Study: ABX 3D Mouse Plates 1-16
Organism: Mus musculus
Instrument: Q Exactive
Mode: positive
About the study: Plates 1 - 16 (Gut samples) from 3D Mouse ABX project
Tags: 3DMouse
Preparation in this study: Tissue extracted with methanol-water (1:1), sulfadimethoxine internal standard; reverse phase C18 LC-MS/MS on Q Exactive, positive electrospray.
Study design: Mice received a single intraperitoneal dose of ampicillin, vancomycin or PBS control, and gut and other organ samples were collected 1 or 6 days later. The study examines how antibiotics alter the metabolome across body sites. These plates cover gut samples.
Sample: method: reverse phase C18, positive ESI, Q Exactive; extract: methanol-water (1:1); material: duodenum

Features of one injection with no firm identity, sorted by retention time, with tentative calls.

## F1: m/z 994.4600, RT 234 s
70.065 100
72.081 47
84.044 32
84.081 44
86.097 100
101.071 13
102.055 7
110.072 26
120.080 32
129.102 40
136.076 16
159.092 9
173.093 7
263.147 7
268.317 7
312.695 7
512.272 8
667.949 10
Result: Low-mass fragments fit 159.092 C10H11N2+, 136.076 C8H10NO+, 120.080 C8H10N+, 110.072 C5H8N3+, 102.055 C4H8NO2+, 101.071 C4H9N2O+, 86.097 C5H12N+, 84.081 C5H10N+, 84.044 C4H6NO+, 72.081 C4H10N+, 70.065 C4H8N+.

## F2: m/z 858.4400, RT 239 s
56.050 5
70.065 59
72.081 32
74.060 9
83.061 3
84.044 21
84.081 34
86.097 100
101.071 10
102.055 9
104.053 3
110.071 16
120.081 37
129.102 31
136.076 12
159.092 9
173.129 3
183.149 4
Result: Low-mass fragments fit 159.092 C10H11N2+, 136.076 C8H10NO+, 120.081 C8H10N+, 110.071 C5H8N3+, 102.055 C4H8NO2+, 101.071 C4H9N2O+, 86.097 C5H12N+, 84.081 C5H10N+, 84.044 C4H6NO+, 74.060 C3H8NO+, 72.081 C4H10N+, 70.065 C4H8N+, 56.050 C3H6N+.

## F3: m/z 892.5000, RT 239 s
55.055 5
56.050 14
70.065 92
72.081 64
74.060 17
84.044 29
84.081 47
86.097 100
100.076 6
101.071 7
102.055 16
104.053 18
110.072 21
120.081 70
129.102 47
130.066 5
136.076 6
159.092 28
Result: Low-mass fragments fit 159.092 C10H11N2+, 136.076 C8H10NO+, 130.066 C9H8N+, 120.081 C8H10N+, 110.072 C5H8N3+, 102.055 C4H8NO2+, 101.071 C4H9N2O+, 100.076 C5H10NO+, 86.097 C5H12N+, 84.081 C5H10N+, 84.044 C4H6NO+, 74.060 C3H8NO+, 72.081 C4H10N+, 70.065 C4H8N+, 56.050 C3H6N+.

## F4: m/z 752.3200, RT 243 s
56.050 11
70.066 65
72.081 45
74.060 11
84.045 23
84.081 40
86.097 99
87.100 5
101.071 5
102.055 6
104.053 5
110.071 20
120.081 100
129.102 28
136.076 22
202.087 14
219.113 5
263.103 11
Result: Low-mass fragments fit 136.076 C8H10NO+, 120.081 C8H10N+, 110.071 C5H8N3+, 102.055 C4H8NO2+, 101.071 C4H9N2O+, 86.097 C5H12N+, 84.081 C5H10N+, 84.045 C4H6NO+, 74.060 C3H8NO+, 72.081 C4H10N+, 70.066 C4H8N+, 56.050 C3H6N+. Ranked ion formulas (unconfirmed): C30H50N5O17+ 0.16.

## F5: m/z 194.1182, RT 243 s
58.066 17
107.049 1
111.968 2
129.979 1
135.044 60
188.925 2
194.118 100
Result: Tentatively (4-carboxyphenyl)methyl-trimethylazanium, C[N+](C)(C)Cc1ccc(C(=O)O)cc1 (C11H16NO2, [M]+). (p = 0.58).
Candidates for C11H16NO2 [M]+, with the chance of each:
(4-carboxyphenyl)methyl-trimethylazanium, C[N+](C)(C)Cc1ccc(C(=O)O)cc1: 0.58
(3-carboxyphenyl)methyl-trimethylazanium, C[N+](C)(C)Cc1cccc(C(=O)O)c1: 0.06
none of these: 0.36
Peak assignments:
58.066 C3H8N+
135.044 C8H7O2+ (loss of C3H9N)
194.118 C11H16NO2+ (precursor)

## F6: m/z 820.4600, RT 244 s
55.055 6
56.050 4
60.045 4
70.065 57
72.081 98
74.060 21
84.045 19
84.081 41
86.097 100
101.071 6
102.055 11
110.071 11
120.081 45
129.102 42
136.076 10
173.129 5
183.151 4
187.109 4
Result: Tentative composition C43H62N7O9+. This ion alone may not settle the call. (p = 0.53).
Peak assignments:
55.055 C4H7+
70.065 C4H8N+
72.081 C4H10N+
74.060 C3H8NO+
84.045 C4H6NO+
84.081 C5H10N+
86.097 C5H12N+
101.071 C4H9N2O+
102.055 C4H8NO2+
110.071 C5H8N3+
120.081 C8H10N+
136.076 C8H10NO+
173.129 C8H17N2O2+

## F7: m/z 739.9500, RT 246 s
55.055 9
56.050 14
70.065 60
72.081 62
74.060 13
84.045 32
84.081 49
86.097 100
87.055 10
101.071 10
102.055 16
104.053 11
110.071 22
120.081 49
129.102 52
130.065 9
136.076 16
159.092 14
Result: Low-mass fragments fit 159.092 C10H11N2+, 136.076 C8H10NO+, 130.065 C9H8N+, 120.081 C8H10N+, 110.071 C5H8N3+, 102.055 C4H8NO2+, 101.071 C4H9N2O+, 87.055 C3H7N2O+, 86.097 C5H12N+, 84.081 C5H10N+, 84.045 C4H6NO+, 74.060 C3H8NO+, 72.081 C4H10N+, 70.065 C4H8N+, 56.050 C3H6N+, 55.055 C4H7+.

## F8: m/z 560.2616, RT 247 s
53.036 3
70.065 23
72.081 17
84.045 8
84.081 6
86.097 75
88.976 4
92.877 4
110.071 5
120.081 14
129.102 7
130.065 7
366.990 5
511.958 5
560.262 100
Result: Low-mass fragments fit 130.065 C9H8N+, 120.081 C8H10N+, 110.071 C5H8N3+, 86.097 C5H12N+, 84.081 C5H10N+, 84.045 C4H6NO+, 72.081 C4H10N+, 70.065 C4H8N+.

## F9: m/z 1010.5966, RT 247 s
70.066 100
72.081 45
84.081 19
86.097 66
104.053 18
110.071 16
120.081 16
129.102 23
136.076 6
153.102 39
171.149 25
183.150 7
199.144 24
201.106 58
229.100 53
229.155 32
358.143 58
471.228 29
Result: Low-mass fragments fit 120.081 C8H10N+, 110.071 C5H8N3+, 86.097 C5H12N+, 84.081 C5H10N+, 72.081 C4H10N+, 70.066 C4H8N+.

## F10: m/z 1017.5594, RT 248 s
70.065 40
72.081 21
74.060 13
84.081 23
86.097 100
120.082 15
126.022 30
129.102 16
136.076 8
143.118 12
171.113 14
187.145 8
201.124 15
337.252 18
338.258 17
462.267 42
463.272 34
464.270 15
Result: Low-mass fragments fit 171.113 C8H15N2O2+, 143.118 C7H15N2O+, 136.076 C8H10NO+, 120.082 C8H10N+, 86.097 C5H12N+, 84.081 C5H10N+, 74.060 C3H8NO+, 72.081 C4H10N+, 70.065 C4H8N+.

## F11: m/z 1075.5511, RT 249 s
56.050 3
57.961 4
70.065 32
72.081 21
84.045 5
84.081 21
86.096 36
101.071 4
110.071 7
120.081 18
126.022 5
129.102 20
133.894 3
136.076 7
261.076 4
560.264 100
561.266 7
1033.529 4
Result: Low-mass fragments fit 136.076 C8H10NO+, 120.081 C8H10N+, 110.071 C5H8N3+, 86.096 C5H12N+, 84.081 C5H10N+, 84.045 C4H6NO+, 72.081 C4H10N+, 70.065 C4H8N+.

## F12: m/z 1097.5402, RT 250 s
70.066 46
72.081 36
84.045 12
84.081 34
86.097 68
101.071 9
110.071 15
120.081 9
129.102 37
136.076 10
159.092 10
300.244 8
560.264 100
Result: Low-mass fragments fit 159.092 C10H11N2+, 136.076 C8H10NO+, 120.081 C8H10N+, 110.071 C5H8N3+, 101.071 C4H9N2O+, 86.097 C5H12N+, 84.081 C5H10N+, 84.045 C4H6NO+, 72.081 C4H10N+, 70.066 C4H8N+.

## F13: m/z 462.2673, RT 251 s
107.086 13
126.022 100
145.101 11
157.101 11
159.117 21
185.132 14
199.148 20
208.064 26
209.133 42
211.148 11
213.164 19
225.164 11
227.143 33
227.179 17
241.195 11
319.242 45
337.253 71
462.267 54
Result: Tentative composition C26H40NO4S+. (p = 0.64).
Peak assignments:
107.086 C8H11+
126.022 C2H8NO3S+
145.101 C11H13+
157.101 C12H13+
159.117 C12H15+
185.132 C14H17+
199.148 C15H19+
208.064 C7H14NO4S+
209.133 C16H17+
211.148 C16H19+
213.164 C16H21+
225.164 C17H21+
227.143 C16H19O+
241.195 C18H25+
319.242 C24H31+
337.253 C24H33O+
462.267 C26H40NO4S+ (precursor)

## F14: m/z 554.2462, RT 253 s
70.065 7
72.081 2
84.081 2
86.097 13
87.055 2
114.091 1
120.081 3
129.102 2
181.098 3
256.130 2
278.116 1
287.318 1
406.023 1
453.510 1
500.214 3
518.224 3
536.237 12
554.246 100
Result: Losses from the precursor: H2O to 536.237, 3 H2O to 500.214. Low-mass fragments fit 120.081 C8H10N+, 114.091 C6H12NO+, 87.055 C3H7N2O+, 86.097 C5H12N+, 84.081 C5H10N+, 72.081 C4H10N+, 70.065 C4H8N+. Ranked ion formulas (unconfirmed): C24H36N5O10+ 0.11.

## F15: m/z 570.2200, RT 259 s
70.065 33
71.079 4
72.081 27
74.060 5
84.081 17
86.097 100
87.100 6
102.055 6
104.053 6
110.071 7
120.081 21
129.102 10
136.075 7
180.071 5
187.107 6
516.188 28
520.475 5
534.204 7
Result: Losses from the precursor: 3 H2O to 516.188. Low-mass fragments fit 120.081 C8H10N+, 110.071 C5H8N3+, 102.055 C4H8NO2+, 86.097 C5H12N+, 84.081 C5H10N+, 74.060 C3H8NO+, 72.081 C4H10N+, 70.065 C4H8N+.

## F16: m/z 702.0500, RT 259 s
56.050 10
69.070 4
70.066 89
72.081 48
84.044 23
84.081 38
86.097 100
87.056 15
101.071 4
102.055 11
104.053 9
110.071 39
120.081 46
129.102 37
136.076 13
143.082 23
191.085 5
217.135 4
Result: Low-mass fragments fit 143.082 C6H11N2O2+, 136.076 C8H10NO+, 120.081 C8H10N+, 110.071 C5H8N3+, 102.055 C4H8NO2+, 87.056 C3H7N2O+, 86.097 C5H12N+, 84.081 C5H10N+, 84.044 C4H6NO+, 72.081 C4H10N+, 70.066 C4H8N+, 56.050 C3H6N+.

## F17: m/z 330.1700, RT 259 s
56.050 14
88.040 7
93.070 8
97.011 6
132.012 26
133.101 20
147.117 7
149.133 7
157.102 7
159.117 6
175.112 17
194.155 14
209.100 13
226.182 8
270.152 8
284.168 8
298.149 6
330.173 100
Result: Low-mass fragments fit 159.117 C12H15+, 149.133 C11H17+, 147.117 C11H15+, 133.101 C10H13+, 93.070 C7H9+, 88.040 C3H6NO2+, 56.050 C3H6N+.

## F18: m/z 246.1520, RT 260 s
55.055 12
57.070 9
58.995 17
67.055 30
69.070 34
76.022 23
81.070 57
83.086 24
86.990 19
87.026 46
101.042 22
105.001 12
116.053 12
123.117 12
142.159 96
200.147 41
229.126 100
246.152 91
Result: Likely 2-octyl-1,3-thiazolidine-4-carboxylic acid, CCCCCCCCC1NC(C(=O)O)CS1 (C12H23NO2S, [M+H]+). (p = 0.70).
Candidates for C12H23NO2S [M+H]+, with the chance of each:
2-octyl-1,3-thiazolidine-4-carboxylic acid, CCCCCCCCC1NC(C(=O)O)CS1: 0.70
none of these: 0.30
Peak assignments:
55.055 C4H7+
57.070 C4H9+ (*CCCC)
58.995 C2H3S+
67.055 C5H7+
69.070 C5H9+
76.022 C2H6NS+
81.070 C6H9+
83.086 C6H11+
86.990 C3H3OS+
87.026 C4H7S+
101.042 C5H9S+
105.001 C3H5O2S+
116.053 C5H10NS+
123.117 C9H15+
142.159 C9H20N+
200.147 C11H22NS+ (loss of CH2O2)
229.126 C12H21O2S+ (loss of NH3)
246.152 C12H24NO2S+ (precursor)

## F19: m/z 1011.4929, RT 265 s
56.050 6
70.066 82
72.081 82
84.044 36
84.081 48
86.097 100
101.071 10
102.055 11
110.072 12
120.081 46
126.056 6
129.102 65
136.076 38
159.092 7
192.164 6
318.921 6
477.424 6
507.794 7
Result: Low-mass fragments fit 159.092 C10H11N2+, 136.076 C8H10NO+, 126.056 C6H8NO2+, 120.081 C8H10N+, 110.072 C5H8N3+, 102.055 C4H8NO2+, 101.071 C4H9N2O+, 86.097 C5H12N+, 84.081 C5H10N+, 84.044 C4H6NO+, 72.081 C4H10N+, 70.066 C4H8N+, 56.050 C3H6N+.

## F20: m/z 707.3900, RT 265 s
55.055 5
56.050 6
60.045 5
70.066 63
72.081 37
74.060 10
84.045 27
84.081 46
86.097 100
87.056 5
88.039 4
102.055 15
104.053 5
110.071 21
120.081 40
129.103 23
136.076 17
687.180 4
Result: Low-mass fragments fit 136.076 C8H10NO+, 120.081 C8H10N+, 110.071 C5H8N3+, 102.055 C4H8NO2+, 86.097 C5H12N+, 84.081 C5H10N+, 84.045 C4H6NO+, 74.060 C3H8NO+, 72.081 C4H10N+, 70.066 C4H8N+, 56.050 C3H6N+, 55.055 C4H7+. Ranked ion formulas (unconfirmed): C40H55N2O9+ 0.08.

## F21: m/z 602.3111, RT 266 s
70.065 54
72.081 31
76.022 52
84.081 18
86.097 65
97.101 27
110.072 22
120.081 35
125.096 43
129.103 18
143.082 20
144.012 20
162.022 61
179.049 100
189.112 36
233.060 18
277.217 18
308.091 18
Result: Tentative composition C28H48N3O9S+. This scan alone may not settle the call. (p = 0.84).
Peak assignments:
70.065 C4H8N+
72.081 C4H10N+
76.022 C2H6NS+
84.081 C5H10N+
86.097 C5H12N+
97.101 C7H13+
110.072 C5H8N3+
120.081 C8H10N+
125.096 C8H13O+
143.082 C6H11N2O2+
144.012 C5H6NO2S+
162.022 C5H8NO3S+
189.112 C9H17O4+
277.217 C18H29O2+

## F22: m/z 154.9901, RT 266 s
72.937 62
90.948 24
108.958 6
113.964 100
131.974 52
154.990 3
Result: Reads as inorganic or metal-containing ion. (p = 0.80)

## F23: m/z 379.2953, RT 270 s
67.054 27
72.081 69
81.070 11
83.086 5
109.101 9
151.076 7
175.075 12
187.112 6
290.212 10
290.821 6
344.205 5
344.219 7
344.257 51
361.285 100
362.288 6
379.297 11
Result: C22H39N2O3+; most likely C22H38N2O3 as [M+H]+. No structure assigned. (p = 0.88).
Peak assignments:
67.054 C5H7+
72.081 C4H10N+
81.070 C6H9+
83.086 C6H11+
109.101 C8H13+
151.076 C9H11O2+
175.075 C11H11O2+
187.112 C13H15O+
290.212 C18H28NO2+ (loss of C4H11NO)
361.285 C22H37N2O2+ (loss of H2O)
379.297 C22H39N2O3+ (precursor)

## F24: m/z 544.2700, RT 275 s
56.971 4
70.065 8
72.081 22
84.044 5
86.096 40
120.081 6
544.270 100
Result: Tentative composition C28H43NNaO6S+. This ion alone may not settle the call. (p = 0.69).
Peak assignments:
70.065 C4H8N+
72.081 C4H10N+
84.044 C4H6NO+
86.096 C5H12N+
120.081 C8H10N+
544.270 C28H43NNaO6S+ (precursor)

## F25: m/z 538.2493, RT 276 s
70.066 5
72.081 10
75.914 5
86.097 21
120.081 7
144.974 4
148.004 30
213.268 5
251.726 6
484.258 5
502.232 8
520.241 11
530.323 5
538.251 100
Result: Losses from the precursor: H2O to 520.241. Low-mass fragments fit 120.081 C8H10N+, 86.097 C5H12N+, 72.081 C4H10N+, 70.066 C4H8N+.
